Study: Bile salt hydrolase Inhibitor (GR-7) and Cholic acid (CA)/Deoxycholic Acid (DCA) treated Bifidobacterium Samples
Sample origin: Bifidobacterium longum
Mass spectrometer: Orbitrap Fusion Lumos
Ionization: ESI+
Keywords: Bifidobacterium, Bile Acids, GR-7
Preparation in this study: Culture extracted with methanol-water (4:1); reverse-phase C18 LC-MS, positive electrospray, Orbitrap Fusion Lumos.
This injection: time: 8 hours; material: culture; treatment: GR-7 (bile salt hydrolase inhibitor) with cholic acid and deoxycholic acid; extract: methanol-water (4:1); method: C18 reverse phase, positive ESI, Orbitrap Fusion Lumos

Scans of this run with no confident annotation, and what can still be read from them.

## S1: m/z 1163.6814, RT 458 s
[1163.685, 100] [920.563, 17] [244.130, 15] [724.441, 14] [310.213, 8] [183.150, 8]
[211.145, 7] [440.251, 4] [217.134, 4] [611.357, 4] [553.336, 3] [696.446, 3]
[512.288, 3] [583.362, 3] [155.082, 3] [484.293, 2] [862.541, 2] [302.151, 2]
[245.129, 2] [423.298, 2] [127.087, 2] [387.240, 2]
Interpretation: Small ions: 155.082 C7H11N2O2+, 127.087 C6H11N2O+. Formula: undetermined. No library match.

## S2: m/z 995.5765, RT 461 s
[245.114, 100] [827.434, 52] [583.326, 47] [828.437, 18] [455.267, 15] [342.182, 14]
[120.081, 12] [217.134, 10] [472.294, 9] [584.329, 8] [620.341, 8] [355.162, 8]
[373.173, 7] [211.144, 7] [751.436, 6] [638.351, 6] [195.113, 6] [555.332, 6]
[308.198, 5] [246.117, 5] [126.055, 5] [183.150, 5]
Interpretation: Small ions: 126.055 C6H8NO2+, 120.081 C8H10N+. Formula: undetermined. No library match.

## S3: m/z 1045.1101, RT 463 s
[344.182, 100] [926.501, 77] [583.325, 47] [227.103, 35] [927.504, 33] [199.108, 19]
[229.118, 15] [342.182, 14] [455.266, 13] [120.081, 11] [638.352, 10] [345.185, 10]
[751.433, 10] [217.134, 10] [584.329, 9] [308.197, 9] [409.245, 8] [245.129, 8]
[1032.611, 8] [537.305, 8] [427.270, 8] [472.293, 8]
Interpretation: Small ions: 120.081 C8H10N+. Formula: undetermined. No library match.

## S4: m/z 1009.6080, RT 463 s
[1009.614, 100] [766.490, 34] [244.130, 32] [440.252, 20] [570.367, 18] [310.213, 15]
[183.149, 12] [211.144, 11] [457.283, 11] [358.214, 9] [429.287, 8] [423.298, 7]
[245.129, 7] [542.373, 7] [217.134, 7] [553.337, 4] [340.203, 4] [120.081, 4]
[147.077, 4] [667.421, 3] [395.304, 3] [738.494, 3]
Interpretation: Small ions: 147.077 C5H11N2O3+, 120.081 C8H10N+. Formula: undetermined. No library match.

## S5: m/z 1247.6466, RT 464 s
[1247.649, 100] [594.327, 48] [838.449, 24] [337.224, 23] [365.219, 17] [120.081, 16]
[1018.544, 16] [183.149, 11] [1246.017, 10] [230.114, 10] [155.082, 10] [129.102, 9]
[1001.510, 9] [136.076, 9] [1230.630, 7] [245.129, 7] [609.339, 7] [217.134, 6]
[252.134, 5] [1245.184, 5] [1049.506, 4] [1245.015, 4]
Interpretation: Small ions: 155.082 C7H11N2O2+, 136.076 C8H10NO+, 129.102 C6H13N2O+, 120.081 C8H10N+. Often a marker: 136.076 (tyrosine immonium), 120.081 (phenylalanine immonium); isomers are possible. Formula: undetermined. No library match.

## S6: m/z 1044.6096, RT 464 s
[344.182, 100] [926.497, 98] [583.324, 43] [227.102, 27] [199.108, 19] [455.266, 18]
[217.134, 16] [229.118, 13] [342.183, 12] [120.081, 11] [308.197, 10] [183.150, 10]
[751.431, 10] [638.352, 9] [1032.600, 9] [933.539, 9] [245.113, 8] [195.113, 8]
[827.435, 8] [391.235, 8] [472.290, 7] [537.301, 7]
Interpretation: Small ions: 120.081 C8H10N+. Formula: undetermined. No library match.

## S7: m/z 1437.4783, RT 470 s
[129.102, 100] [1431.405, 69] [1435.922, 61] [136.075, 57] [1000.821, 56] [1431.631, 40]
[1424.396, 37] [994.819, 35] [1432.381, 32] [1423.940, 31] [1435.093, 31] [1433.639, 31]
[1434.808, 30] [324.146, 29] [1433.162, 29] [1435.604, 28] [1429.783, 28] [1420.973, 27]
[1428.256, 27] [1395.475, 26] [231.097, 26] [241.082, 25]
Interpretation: Small ions: 136.075 C8H10NO+, 129.102 C6H13N2O+. Often a marker: 136.075 (tyrosine immonium); isomers are possible. Formula: undetermined. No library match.

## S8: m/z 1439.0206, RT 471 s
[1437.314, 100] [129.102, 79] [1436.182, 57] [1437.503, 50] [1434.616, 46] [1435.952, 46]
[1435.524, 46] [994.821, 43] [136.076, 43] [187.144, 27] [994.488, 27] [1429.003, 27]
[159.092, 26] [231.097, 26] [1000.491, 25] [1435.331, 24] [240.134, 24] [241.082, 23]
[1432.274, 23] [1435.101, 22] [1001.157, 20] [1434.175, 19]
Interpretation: Small ions: 159.092 C10H11N2+, 136.076 C8H10NO+, 129.102 C6H13N2O+. Often a marker: 159.092 (tryptophan immonium), 136.076 (tyrosine immonium); isomers are possible. Formula: undetermined. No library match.

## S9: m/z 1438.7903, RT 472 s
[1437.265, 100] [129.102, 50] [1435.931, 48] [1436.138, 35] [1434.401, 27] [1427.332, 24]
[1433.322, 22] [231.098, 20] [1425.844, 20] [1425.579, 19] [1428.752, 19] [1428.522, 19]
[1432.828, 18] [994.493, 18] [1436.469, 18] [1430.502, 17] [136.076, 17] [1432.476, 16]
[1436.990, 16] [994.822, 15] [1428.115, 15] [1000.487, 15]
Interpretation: Small ions: 136.076 C8H10NO+, 129.102 C6H13N2O+. Often a marker: 136.076 (tyrosine immonium); isomers are possible. Formula: undetermined. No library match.

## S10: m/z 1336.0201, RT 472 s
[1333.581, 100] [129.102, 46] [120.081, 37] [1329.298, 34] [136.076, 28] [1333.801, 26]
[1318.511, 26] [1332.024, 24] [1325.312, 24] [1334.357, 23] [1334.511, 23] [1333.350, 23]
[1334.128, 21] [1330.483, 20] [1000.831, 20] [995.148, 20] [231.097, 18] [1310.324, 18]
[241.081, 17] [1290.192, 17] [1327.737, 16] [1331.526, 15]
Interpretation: Small ions: 136.076 C8H10NO+, 129.102 C6H13N2O+, 120.081 C8H10N+. Often a marker: 136.076 (tyrosine immonium), 120.081 (phenylalanine immonium); isomers are possible. Formula: undetermined. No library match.

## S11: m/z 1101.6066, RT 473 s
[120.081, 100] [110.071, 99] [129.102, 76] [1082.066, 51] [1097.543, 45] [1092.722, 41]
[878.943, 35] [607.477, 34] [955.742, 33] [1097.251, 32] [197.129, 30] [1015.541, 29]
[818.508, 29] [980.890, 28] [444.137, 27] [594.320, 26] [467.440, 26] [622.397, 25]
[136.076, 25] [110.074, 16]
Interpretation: Small ions: 136.076 C8H10NO+, 129.102 C6H13N2O+, 120.081 C8H10N+, 110.071 C5H8N3+. Often a marker: 136.076 (tyrosine immonium), 120.081 (phenylalanine immonium), 110.071 (histidine immonium); isomers are possible. Formula: undetermined. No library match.

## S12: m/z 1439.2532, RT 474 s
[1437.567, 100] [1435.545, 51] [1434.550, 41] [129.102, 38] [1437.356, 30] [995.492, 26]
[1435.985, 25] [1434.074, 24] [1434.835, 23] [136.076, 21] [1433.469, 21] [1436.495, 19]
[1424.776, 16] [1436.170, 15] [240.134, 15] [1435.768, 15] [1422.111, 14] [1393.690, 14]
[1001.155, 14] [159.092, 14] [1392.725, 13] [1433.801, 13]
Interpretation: Small ions: 136.076 C8H10NO+, 129.102 C6H13N2O+. Often a marker: 136.076 (tyrosine immonium); isomers are possible. Formula: undetermined. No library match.

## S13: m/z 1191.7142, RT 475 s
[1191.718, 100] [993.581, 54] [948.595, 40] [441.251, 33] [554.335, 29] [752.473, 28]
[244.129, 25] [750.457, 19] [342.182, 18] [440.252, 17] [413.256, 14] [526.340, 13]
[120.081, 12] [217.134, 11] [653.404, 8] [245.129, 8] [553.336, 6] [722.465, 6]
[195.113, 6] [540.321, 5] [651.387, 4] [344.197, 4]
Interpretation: Ion C60H95N12O13+, likely [M+H]+ of C60H94N12O13; structure open. (p = 0.75).
Peak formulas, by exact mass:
120.081 C8H10N+
195.113 C10H15N2O2+
217.134 C13H17N2O+
245.129 C14H17N2O2+
342.182 C21H26O4+•
344.197 C19H26N3O3+
440.252 C21H30N9O2+
441.251 C25H29N8+
1191.718 precursor

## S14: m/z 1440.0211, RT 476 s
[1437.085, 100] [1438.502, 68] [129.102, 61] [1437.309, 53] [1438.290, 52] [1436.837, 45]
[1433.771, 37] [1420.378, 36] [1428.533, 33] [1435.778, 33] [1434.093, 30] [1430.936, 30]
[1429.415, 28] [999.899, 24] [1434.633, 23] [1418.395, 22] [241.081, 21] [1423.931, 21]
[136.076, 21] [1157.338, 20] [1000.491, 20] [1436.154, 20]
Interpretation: Small ions: 136.076 C8H10NO+, 129.102 C6H13N2O+. Often a marker: 136.076 (tyrosine immonium); isomers are possible. Formula: undetermined. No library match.

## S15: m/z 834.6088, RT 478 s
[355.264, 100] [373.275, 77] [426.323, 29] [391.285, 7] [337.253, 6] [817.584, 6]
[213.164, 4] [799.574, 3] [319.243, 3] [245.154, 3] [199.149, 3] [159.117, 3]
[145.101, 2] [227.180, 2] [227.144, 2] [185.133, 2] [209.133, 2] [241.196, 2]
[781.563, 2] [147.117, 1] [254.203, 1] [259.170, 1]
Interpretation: The ion is C48H84NO10+.
